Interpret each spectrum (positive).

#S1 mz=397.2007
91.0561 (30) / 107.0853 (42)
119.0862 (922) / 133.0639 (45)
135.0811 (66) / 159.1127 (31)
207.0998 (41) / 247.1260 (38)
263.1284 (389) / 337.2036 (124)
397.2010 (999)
Composition C24H29O5+; not identified further. Elutes at 0.9 min.
Annotated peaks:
- 397.2010: C24H29O5+ precursor
- 263.1284: C15H19O4+
- 135.0811: C9H11O+
- 119.0862: C9H11+
- 107.0853: C8H11+
Possible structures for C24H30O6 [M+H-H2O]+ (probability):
- Dimethyldibenzylidene sorbitol, Cc1ccc(C2OC3COC(c4ccc(C)c(C)c4)OC3C(C(O)CO)O2)cc1C 0.21
- Cc1ccc(C)c(C2OC3COC(c4cc(C)ccc4C)OC3C(C(O)CO)O2)c1 0.04
- none of these 0.75

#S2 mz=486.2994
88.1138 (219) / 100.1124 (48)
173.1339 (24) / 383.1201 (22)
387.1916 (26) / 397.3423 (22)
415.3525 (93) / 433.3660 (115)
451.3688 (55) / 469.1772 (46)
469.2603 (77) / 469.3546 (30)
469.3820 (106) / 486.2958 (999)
Small ions: 173.1339 C13H17+, 100.1124 C6H14N+. No formula scored well. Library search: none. Elutes at 1.0 min.

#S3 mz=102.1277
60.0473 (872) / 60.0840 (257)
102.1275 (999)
Ion formula probably C6H16N+. Some main peaks are unassigned, so the spectrum may be mixed. Elutes at 1.0 min.

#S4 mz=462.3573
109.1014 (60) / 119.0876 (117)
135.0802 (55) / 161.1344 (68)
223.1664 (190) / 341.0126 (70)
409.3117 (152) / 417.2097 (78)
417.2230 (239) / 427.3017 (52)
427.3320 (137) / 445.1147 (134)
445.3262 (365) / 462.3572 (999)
Ion formula probably C28H48NO4+. Elutes at 1.1 min.

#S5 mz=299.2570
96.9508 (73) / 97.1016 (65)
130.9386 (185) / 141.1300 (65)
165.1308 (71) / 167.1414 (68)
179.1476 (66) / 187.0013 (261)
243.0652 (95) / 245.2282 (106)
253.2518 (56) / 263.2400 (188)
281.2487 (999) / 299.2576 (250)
Ion formula probably C18H35O3+. A better scan would help confirm this. Elutes at 1.0 min.
Annotated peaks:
- 299.2576: C18H35O3+ precursor
- 281.2487: C18H33O2+ (loss of H2O)
- 253.2518: C17H33O+ (loss of CH2O2)
- 245.2282: C18H29+ (loss of 3 H2O)
- 97.1016: C7H13+
Possible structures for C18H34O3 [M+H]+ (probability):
- 9-Oxooctadecanoic acid, CCCCCCCCCC(=O)CCCCCCCC(=O)O 0.04
- 10-Oxooctadecanoic acid, CCCCCCCCC(=O)CCCCCCCCC(=O)O 0.04
- 12-Oxooctadecanoic acid, CCCCCCC(=O)CCCCCCCCCCC(=O)O 0.04
- none of these 0.88

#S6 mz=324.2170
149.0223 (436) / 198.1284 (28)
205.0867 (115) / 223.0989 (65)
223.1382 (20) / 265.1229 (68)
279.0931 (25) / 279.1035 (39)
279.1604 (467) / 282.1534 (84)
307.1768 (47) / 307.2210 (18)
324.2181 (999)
Ion formula probably C18H30NO4+. A better scan would help confirm this. Elutes at 1.1 min.

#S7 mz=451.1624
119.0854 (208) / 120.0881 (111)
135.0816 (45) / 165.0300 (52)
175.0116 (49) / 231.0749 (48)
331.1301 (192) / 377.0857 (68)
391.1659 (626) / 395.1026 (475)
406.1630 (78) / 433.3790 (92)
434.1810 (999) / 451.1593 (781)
Mass differences fit C4H8 to 395.1026. Small ions: 119.0854 C9H11+. No formula scored well. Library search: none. Elutes at 1.0 min.

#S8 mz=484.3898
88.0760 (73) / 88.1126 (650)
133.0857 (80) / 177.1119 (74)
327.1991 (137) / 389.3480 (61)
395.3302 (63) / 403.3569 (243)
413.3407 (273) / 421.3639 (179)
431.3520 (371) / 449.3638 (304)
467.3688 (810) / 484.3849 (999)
Small ions: 88.1126 C5H14N+, 88.0760 C4H10NO+. No formula scored well. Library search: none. Elutes at 1.1 min.

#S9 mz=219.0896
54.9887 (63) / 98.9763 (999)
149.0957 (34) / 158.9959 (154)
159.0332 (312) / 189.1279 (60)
Reads as metal adduct ion. Elutes at 1.0 min.

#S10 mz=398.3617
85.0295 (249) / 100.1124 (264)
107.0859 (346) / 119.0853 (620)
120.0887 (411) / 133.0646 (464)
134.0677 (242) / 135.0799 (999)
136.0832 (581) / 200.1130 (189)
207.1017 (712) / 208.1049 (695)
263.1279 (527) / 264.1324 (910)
Ion formula probably C24H48NO3+. A better scan would help confirm this. Elutes at 1.1 min.

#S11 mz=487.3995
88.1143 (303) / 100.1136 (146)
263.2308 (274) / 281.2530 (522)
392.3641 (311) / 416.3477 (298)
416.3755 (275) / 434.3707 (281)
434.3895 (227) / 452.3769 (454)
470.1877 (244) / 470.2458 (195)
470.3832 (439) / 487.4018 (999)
No formula scored well. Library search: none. Elutes at 1.1 min.

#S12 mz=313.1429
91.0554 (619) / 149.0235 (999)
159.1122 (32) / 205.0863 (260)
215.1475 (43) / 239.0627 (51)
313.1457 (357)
Likely Benzyl butyl phthalate, CCCCOC(=O)c1ccccc1C(=O)OCc1ccccc1 or a close isomer (C19H20O4, [M+H]+). Class: Benzene and substituted derivatives. Elutes at 1.0 min.
Annotated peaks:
- 313.1457: C19H21O4+ precursor
- 205.0863: C12H13O3+
- 149.0235: C8H5O3+
- 91.0554: C7H7+
Possible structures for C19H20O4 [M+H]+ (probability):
- Benzyl butyl phthalate, CCCCOC(=O)c1ccccc1C(=O)OCc1ccccc1 0.45
- none of these 0.55

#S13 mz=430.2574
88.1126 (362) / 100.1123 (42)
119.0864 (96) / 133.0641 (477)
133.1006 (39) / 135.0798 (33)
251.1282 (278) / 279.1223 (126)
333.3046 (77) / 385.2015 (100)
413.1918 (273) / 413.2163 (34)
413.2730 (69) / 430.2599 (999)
Mass differences fit C2H7N to 385.2015. Small ions: 119.0864 C9H11+, 100.1123 C6H14N+, 88.1126 C5H14N+. No formula scored well. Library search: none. Elutes at 1.0 min.

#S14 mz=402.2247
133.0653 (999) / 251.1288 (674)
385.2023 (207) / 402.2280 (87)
Ion formula probably C23H32NO5+. Elutes at 0.9 min.
Annotated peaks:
- 402.2280: C23H32NO5+ precursor
- 385.2023: C23H29O5+ (loss of NH3)
- 251.1288: C14H19O4+
- 133.0653: C9H9O+

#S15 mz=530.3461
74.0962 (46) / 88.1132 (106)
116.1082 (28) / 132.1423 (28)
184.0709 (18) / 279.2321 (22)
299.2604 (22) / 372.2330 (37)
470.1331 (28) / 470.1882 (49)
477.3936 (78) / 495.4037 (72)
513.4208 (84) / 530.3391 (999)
Small ions: 116.1082 C6H14NO+, 88.1132 C5H14N+, 74.0962 C4H12N+. No formula scored well. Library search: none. Elutes at 1.1 min.

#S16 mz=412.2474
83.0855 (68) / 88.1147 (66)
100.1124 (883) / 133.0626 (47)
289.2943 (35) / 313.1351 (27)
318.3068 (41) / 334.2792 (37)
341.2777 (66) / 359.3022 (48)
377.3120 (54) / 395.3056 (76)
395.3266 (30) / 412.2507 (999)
Small ions: 100.1124 C6H14N+, 83.0855 C6H11+. Formula candidates: C25H34NO4+, score 0.22. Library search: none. Elutes at 1.0 min.

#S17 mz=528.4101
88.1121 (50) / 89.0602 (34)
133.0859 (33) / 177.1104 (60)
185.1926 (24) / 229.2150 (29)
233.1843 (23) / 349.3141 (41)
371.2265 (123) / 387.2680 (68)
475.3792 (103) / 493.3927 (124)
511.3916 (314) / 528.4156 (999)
Composition C26H58NO9+; not identified further. A better scan would help confirm this. Elutes at 1.1 min.

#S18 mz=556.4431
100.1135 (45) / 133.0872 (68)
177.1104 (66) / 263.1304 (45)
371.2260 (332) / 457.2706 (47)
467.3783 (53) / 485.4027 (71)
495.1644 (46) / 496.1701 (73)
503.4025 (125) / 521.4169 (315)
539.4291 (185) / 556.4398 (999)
Ion formula probably C28H62NO9+. A better scan would help confirm this. Elutes at 1.1 min.

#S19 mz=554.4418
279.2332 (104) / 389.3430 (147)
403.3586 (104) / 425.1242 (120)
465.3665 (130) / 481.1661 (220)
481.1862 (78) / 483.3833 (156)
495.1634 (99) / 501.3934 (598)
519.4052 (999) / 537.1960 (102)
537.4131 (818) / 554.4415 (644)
Ion formula probably C32H60NO6+. Elutes at 1.1 min.
Annotated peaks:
- 554.4415: C32H60NO6+ precursor
- 537.4131: C32H57O6+ (loss of NH3)
- 519.4052: C32H55O5+ (loss of H2O + NH3)
- 501.3934: C32H53O4+ (loss of 2 H2O + NH3)
- 483.3833: C32H51O3+ (loss of H9NO3)
- 403.3586: C27H47O2+
- 389.3430: C26H45O2+
- 279.2332: C18H31O2+
Possible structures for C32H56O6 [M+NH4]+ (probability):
- 2,3-bis(2-oxotetradecyl)but-2-enedioic acid, CCCCCCCCCCCCC(=O)CC(C(=O)O)=C(CC(=O)CCCCCCCCCCCC)C(=O)O 0.06
- CCCCCCC1CC(C2CCC(C(=O)O)C(O)C2)C(CCCCCC)CC1C1CCC(C(=O)O)C(O)C1 0.04
- none of these 0.90

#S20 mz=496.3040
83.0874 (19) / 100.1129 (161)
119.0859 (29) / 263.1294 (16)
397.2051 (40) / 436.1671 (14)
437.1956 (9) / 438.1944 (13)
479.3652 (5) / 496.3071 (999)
Small ions: 119.0859 C9H11+, 100.1129 C6H14N+. Formula candidates: C30H42NO5+, score 0.09. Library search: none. Elutes at 0.9 min.

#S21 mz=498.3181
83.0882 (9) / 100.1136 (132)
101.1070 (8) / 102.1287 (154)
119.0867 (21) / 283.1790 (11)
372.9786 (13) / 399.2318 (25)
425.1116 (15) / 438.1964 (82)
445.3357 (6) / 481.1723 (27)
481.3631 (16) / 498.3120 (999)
Small ions: 119.0867 C9H11+, 102.1287 C6H16N+, 101.1070 C5H13N2+. No formula scored well. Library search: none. Elutes at 0.9 min.

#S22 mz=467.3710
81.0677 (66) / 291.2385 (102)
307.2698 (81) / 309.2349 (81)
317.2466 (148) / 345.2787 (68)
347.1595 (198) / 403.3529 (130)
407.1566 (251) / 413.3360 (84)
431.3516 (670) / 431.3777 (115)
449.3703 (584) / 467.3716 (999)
Ion formula probably C28H51O5+. A better scan would help confirm this. Elutes at 1.0 min.

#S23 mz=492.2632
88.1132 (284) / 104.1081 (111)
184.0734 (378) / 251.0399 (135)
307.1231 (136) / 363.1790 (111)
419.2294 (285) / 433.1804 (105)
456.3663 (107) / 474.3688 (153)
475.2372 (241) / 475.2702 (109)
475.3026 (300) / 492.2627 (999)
Mass differences fit NH3 to 475.2372. Small ions: 104.1081 C5H14NO+, 88.1132 C5H14N+. Commonly read as 104.1081 (choline), though other structures fit. No formula scored well. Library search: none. Elutes at 1.0 min.

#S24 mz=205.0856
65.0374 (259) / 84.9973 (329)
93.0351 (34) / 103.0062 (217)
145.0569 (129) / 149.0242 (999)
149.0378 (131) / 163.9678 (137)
Composition C12H13O3+; not identified further. A better scan would help confirm this. Elutes at 1.1 min.

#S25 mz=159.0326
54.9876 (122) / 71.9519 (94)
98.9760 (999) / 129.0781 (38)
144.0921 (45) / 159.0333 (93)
Reads as inorganic or metal-containing ion. Elutes at 1.1 min.

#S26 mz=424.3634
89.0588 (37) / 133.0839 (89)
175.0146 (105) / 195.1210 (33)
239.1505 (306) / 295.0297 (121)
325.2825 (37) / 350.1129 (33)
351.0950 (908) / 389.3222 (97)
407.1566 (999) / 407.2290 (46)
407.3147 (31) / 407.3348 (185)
Ion formula probably C22H50NO6+. A better scan would help confirm this. Elutes at 1.0 min.

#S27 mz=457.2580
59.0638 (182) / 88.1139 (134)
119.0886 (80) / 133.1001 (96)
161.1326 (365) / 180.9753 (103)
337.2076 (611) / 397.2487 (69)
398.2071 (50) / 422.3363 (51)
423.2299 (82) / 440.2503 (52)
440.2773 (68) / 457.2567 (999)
Small ions: 161.1326 C12H17+. No formula scored well. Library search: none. Elutes at 1.0 min.

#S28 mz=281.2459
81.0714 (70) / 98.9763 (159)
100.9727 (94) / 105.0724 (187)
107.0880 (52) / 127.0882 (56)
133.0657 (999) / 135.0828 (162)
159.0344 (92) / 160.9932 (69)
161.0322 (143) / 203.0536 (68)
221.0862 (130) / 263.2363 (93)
Formula candidates: C18H33O2+, score 0.38. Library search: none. Elutes at 0.9 min.

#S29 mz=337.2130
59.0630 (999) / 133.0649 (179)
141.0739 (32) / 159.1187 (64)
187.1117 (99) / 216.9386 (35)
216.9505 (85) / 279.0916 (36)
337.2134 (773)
Ion formula probably C18H34KO3+. This ion alone may not settle the call. Elutes at 1.2 min.

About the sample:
Sample origin: Rattus norvegicus
Study design: Plasma metabolomics of rats selected for high or low response to training (HRT, LRT) or high or low intrinsic running capacity (HCR, LCR). Aged rats were trained or left untrained, and young, mature and old animals were compared.
Sample metadata: method: RP LC-QTOF; material: plasma
Dataset: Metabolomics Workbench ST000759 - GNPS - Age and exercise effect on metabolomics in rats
